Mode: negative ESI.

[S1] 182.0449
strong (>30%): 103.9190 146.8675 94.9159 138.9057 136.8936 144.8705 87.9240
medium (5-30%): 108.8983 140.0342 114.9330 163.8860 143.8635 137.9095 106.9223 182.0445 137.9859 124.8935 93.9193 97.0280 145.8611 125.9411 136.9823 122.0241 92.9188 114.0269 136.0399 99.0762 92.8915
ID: Formula: undetermined. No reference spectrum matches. The spectrum may be mixed. Retention time: 127 s. Energy setting: 40.

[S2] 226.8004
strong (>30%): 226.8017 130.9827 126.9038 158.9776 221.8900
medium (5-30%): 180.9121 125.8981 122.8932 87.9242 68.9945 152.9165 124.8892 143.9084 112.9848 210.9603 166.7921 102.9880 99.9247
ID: Reads as inorganic or metal-containing ion. Confidence 0.65. The spectrum may be mixed. Retention time: 128 s. Energy setting: 40.

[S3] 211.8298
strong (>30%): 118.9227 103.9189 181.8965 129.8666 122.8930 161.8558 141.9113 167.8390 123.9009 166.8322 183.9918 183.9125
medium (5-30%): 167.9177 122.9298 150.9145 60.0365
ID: Reads as inorganic or metal-containing ion. Confidence 0.80. The spectrum may be mixed. Retention time: 133 s. Energy setting: 40.

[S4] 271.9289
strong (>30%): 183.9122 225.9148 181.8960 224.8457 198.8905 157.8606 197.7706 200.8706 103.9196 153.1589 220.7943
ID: Reads as inorganic or metal-containing ion. Confidence 0.65. The spectrum may be mixed. Retention time: 137 s. Energy setting: 40.

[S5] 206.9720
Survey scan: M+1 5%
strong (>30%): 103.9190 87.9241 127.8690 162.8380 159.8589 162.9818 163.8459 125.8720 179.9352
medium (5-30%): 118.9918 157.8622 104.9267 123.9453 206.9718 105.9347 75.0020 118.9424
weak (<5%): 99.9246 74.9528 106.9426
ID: Reads as inorganic or metal-containing ion. Confidence 0.80. Retention time: 140 s. Energy setting: 40.

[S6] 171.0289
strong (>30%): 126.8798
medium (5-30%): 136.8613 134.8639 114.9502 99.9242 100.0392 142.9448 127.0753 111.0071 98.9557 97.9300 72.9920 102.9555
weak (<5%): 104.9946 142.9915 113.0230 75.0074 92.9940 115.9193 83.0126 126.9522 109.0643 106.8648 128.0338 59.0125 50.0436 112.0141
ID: Formula: undetermined. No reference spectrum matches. The spectrum may be mixed. Retention time: 140 s. Energy setting: 40.

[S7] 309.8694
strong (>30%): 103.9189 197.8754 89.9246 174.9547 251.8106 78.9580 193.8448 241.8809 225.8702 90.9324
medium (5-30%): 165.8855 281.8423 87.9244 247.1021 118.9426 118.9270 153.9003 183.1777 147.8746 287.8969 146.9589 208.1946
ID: Reads as inorganic or metal-containing ion. Confidence 0.80. The spectrum may be mixed. Retention time: 143 s. Energy setting: 40.

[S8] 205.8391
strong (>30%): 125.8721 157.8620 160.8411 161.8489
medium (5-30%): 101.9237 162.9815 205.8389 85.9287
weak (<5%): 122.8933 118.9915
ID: Reads as inorganic or metal-containing ion. Confidence 0.80. Retention time: 144 s. Energy setting: 40.

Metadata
Source: Edwardsiella tarda
Instrument: Agilent 6470A
Preparation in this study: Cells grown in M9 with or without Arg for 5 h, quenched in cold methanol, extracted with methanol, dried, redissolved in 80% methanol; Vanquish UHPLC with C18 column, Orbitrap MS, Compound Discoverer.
Medium: M9 minimal medium
Treatment: control (no arginine)
Time: 5 h
Strain: ATCC 15947
Material: Bacterial cells
Study: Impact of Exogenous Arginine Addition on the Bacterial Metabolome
